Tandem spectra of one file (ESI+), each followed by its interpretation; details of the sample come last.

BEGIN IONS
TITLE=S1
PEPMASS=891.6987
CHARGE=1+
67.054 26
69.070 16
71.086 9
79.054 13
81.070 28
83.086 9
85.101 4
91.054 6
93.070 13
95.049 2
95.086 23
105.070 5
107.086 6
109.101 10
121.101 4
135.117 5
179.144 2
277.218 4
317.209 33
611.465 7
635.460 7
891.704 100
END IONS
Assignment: Fragments with one fitting formula: 135.117 C10H15+, 121.101 C9H13+, 109.101 C8H13+, 107.086 C8H11+, 105.070 C8H9+, 95.086 C7H11+, 95.049 C6H7O+, 93.070 C7H9+, 91.054 C7H7+, 85.101 C6H13+, 83.086 C6H11+, 81.070 C6H9+, 79.054 C6H7+, 71.086 C5H11+, 69.070 C5H9+, 67.054 C5H7+. Often a marker: 91.054 (benzyl or tropylium); isomers are possible. No confident formula. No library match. Eluted at 5.3 min.

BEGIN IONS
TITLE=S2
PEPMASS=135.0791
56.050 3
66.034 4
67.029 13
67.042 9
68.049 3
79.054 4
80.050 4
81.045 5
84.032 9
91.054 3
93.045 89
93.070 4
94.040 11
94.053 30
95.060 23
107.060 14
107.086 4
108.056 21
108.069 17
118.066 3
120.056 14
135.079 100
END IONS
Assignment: Neutral losses: HCN to 108.069. Fragments with one fitting formula: 120.056 C6H6N3+, 107.060 C6H7N2+, 95.060 C5H7N2+, 94.040 C4H4N3+, 93.045 C5H5N2+, 81.045 C4H5N2+, 67.029 C3H3N2+. No confident formula. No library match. Eluted at 5.3 min.

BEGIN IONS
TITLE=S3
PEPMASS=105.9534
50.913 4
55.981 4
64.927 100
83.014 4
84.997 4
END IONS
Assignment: Likely inorganic or metal-containing ion. Eluted at 5.4 min.

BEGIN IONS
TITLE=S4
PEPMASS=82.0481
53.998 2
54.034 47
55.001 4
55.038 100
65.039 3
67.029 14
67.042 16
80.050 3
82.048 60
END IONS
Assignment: Neutral losses: HCN to 55.038. No confident formula. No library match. Eluted at 5.3 min.

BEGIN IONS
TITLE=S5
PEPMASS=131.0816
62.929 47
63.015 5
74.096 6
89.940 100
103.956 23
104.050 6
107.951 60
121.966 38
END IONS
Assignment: Best ion formula, uncertain: C5H11N2O2+. A better scan would help confirm this. Much of the strong signal is not assigned to this ion. Eluted at 5.3 min.

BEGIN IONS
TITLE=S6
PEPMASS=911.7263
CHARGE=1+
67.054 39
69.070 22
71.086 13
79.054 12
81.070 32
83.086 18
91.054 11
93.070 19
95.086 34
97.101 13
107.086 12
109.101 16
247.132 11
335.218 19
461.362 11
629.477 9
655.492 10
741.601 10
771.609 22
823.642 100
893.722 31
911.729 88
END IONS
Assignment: Best ion formula, uncertain: C55H100NaO8+. Eluted at 5.4 min.
Peak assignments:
- 67.054 C5H7+
- 69.070 C5H9+
- 71.086 C5H11+
- 79.054 C6H7+
- 81.070 C6H9+
- 83.086 C6H11+
- 91.054 C7H7+
- 93.070 C7H9+
- 95.086 C7H11+
- 97.101 C7H13+
- 107.086 C8H11+
- 109.101 C8H13+
- 247.132 C15H19O3+
- 335.218 C18H32NaO4+
- 655.492 C39H68NaO6+
- 771.609 C46H84NaO7+
- 823.642 C50H88NaO7+
- 893.722 C55H98NaO7+
- 911.729 precursor

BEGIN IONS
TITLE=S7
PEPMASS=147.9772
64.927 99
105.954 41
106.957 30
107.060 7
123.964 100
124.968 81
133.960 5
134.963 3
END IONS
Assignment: Likely inorganic or metal-containing ion. Eluted at 5.5 min.

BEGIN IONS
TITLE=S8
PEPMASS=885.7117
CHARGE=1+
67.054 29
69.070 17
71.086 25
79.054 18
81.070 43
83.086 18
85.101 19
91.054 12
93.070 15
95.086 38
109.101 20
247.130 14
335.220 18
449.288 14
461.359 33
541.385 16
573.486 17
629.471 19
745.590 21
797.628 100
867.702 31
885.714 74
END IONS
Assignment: Neutral losses: H2O to 867.702. Fragments with one fitting formula: 109.101 C8H13+, 95.086 C7H11+, 93.070 C7H9+, 91.054 C7H7+, 85.101 C6H13+, 83.086 C6H11+, 81.070 C6H9+, 79.054 C6H7+, 71.086 C5H11+, 69.070 C5H9+, 67.054 C5H7+. No confident formula. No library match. Eluted at 5.3 min.

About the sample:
Mass spectrometer: Q Exactive
Preparation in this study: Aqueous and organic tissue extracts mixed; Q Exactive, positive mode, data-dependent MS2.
Sample: method: Q Exactive, positive mode, ddMS2; run type: pooled QC
Title: Mice GIMap Oesophagus Positive
